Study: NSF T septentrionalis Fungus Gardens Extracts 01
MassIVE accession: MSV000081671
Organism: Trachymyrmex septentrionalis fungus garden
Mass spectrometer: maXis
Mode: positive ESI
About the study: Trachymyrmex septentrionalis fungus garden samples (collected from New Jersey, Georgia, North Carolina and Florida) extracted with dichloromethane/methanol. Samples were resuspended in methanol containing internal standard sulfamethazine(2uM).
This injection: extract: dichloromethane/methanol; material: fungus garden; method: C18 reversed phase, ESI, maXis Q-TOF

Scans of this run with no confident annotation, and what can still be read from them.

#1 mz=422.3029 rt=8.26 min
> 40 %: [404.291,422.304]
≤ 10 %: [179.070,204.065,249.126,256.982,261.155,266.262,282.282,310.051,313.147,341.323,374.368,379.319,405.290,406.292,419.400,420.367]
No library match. Ranked ion formulas (unconfirmed): C21H45NO5P+ (score 0.28, explains 30%). Precursor loses H2O to 404.291.

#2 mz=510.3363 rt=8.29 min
> 40 %: [239.142 [C17H19O+]]
10–40 %: [191.142 [C13H19O+],240.148,295.207 [C21H27O+]]
≤ 10 %: [217.155,265.162,281.152 [C19H21O2+],296.208,337.212,343.204 [C25H27O+],359.199]
Ion C35H44NO2+, likely [M+NH4]+ of C35H40O2; structure open. Confidence 0.75.

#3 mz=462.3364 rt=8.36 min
> 40 %: [191.143 [C13H19O+],239.143 [C17H19O+],247.205 [C17H27O+],295.204 [C21H27O+]]
10–40 %: [240.146,296.211,299.044,311.198]
≤ 10 %: [192.148,217.157,242.129,248.209,251.140,300.051,312.206,361.311,362.315,367.266]
Ion C31H44NO2+, likely [M+NH4]+ of C31H40O2; structure open. Confidence 0.84.

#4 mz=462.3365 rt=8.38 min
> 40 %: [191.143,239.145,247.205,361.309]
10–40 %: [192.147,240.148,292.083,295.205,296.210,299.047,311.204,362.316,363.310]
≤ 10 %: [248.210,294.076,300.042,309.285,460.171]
Best ion formula, uncertain: C31H44NO2+. This scan alone may not settle the call.

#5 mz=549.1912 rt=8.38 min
> 40 %: [228.068,377.045 [C17H17N2O2S3+],395.055 [C17H19N2O3S3+]]
10–40 %: [167.992,184.041,206.010 [C10H8NS2+],210.062 [C7H16NO2S2+],378.052 [C17H18N2O2S3+•],396.057,397.055]
≤ 10 %: [198.055 [C12H8NO2+],224.019 [C10H10NOS2+],229.072,378.164,379.043,383.210,398.051,520.193]
Best ion formula, uncertain: C27H37N2O4S3+. Confidence 0.58.

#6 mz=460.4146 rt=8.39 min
> 40 %: [361.310 [C24H41O2+ loss of C6H13N]]
10–40 %: [191.143 [C13H19O+],239.143,362.315]
≤ 10 %: [179.994,188.065,231.112,247.205 [C17H27O+],248.212,249.870,289.244,293.087,311.204,319.093,344.296,363.317,364.314,427.233]
Best ion formula, uncertain: C30H54NO2+. Confidence 0.85.

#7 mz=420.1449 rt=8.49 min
> 40 %: [253.158 [C18H21O+],316.083 [C17H18NOS2+],364.082 [C21H18NOS2+ loss of C4H8]]
10–40 %: [239.143 [C17H19O+],260.018,365.086,366.080,420.144 [C25H26NOS2+ (precursor)]]
≤ 10 %: [167.994 [C7H6NS2+],197.096 [C14H13O+],211.106,219.176,228.231,254.168,261.024,262.014,317.085,376.342]
Best ion formula, uncertain: C25H26NOS2+. Confidence 0.71.

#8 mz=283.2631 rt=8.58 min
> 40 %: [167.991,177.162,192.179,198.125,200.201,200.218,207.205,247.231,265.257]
Best ion formula, uncertain: C18H35O2+. Some main peaks are unassigned, so the spectrum may be mixed.

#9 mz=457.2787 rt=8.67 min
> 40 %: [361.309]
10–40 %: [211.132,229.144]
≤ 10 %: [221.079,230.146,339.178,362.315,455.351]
Best ion formula, uncertain: C24H41O8+. Some main peaks are unassigned, so the spectrum may be mixed.

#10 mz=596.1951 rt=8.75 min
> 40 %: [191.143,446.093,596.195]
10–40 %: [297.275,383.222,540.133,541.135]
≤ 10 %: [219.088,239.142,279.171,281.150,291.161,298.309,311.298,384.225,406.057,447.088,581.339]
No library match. Ranked ion formulas (unconfirmed): C25H35NNaO14+ (score 0.10, explains 74%). Precursor loses C4H8 to 540.133.

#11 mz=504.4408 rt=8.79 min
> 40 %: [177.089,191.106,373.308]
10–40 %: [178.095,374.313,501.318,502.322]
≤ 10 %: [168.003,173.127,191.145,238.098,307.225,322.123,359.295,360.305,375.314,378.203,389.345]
Best ion formula, uncertain: C32H58NO3+.

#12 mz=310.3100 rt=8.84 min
> 40 %: [256.263 [C16H34NO+ loss of C4H6],310.309 [C20H40NO+ (precursor)]]
10–40 %: [227.061]
≤ 10 %: [168.864,172.200,177.086,198.190,218.866,226.218,228.232 [C14H30NO+ loss of C6H10],229.236,240.108,257.265,258.869,268.258,269.271,270.206,270.279]
The ion is C20H40NO+. This scan alone may not settle the call. Confidence 0.97.

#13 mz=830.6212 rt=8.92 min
> 40 %: [311.294 [C20H39O2+]]
10–40 %: [312.299]
≤ 10 %: [184.072,230.153,313.299,355.316,443.371,587.514,641.359,659.371,813.496,814.500,827.984,828.452,830.629 [C46H89NO9P+ (precursor)]]
Best ion formula, uncertain: C46H89NO9P+. Another ion of the same compound would help confirm this. Confidence 0.54.

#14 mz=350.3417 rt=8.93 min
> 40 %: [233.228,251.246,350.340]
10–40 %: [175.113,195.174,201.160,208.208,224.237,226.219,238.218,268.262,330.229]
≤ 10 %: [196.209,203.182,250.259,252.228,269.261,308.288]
Best ion formula, uncertain: C23H44NO+. This scan alone may not settle the call.

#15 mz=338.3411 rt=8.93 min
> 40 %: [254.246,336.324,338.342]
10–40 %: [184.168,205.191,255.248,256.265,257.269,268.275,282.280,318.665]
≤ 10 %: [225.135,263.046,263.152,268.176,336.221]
The ion is C22H44NO+. This scan alone may not settle the call.

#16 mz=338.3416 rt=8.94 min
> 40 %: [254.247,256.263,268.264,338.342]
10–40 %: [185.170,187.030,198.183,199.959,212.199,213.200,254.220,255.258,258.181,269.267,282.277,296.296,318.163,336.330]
Best ion formula, uncertain: C22H44NO+.

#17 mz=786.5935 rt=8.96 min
> 40 %: [311.294 [C20H39O2+]]
10–40 %: [312.296]
≤ 10 %: [184.073,185.080,224.083,253.080,297.170,313.303,334.168,355.321 [C22H43O3+],377.292,383.300,396.207,439.225,544.767,603.537,663.401,742.102]
[M+NH4]+ of C40H80O13; a weak lead is CCCCCCCCCCCCCCCCCC(=O)OCCOCCOCCOCCOCCOCCOCCOCCOCCOCCOCCO or something close to it. This scan alone may not settle the call. Confidence 0.62.
Structure candidates for C40H80O13 [M+NH4]+, most likely first: CCCCCCCCCCCCCCCCCC(=O)OCCOCCOCCOCCOCCOCCOCCOCCOCCOCCOCCO: 0.62; other: 0.38

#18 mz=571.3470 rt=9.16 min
> 40 %: [211.133 [C12H19O3+],229.142 [C12H21O4+]]
10–40 %: [193.122 [C12H17O2+],221.081 [C12H13O4+],230.149,321.171,329.233 [C18H33O5+],339.178,357.196,439.271,457.280 [C24H41O8+]]
≤ 10 %: [212.135,247.155 [C12H23O5+],311.220 [C18H31O4+],329.198,340.180,358.197,421.258 [C24H37O6+]]
Best ion formula, uncertain: C30H51O10+. Confidence 0.58.

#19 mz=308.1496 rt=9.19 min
> 40 %: [167.993 [C7H6NS2+]]
10–40 %: [168.994,169.983,170.004,228.231,306.244]
≤ 10 %: [231.183]
Ion C17H26NS2+, likely [M+H]+ of C17H25NS2; structure open. Confidence 0.71.
Structure candidates for C17H25NS2 [M+H]+, most likely first: 2-decylsulfanyl-1,3-benzothiazole, CCCCCCCCCCSc1nc2ccccc2s1: 0.37; CCCCCCCCC(C)Sc1nc2ccccc2s1 (in silico): 0.03; other: 0.60

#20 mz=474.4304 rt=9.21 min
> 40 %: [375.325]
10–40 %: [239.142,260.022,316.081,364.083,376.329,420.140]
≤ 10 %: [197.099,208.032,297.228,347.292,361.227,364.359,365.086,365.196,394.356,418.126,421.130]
Best ion formula, uncertain: C31H56NO2+.

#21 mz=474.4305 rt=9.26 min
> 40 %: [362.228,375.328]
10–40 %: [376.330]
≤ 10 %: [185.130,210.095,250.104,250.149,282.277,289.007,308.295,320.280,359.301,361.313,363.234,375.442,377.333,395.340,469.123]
Best ion formula, uncertain: C31H56NO2+. This scan alone may not settle the call.

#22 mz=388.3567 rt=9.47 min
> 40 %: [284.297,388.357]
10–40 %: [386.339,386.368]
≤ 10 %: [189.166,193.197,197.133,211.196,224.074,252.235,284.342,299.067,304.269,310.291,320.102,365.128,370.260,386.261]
The ion is C26H46NO+. This scan alone may not settle the call.

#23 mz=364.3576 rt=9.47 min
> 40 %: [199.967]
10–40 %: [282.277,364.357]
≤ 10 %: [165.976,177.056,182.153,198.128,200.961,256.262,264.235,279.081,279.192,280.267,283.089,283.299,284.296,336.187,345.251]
Best ion formula, uncertain: C24H46NO+. This scan alone may not settle the call. Some main peaks are unassigned, so the spectrum may be mixed.

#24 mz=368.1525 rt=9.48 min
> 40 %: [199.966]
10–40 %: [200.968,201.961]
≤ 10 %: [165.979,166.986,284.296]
Best ion formula, uncertain: C19H30NS3+. Some main peaks are unassigned, so the spectrum may be mixed.

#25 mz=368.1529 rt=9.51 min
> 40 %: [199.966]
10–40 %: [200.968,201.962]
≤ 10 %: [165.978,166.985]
Best ion formula, uncertain: C19H30NS3+. Some main peaks are unassigned, so the spectrum may be mixed.
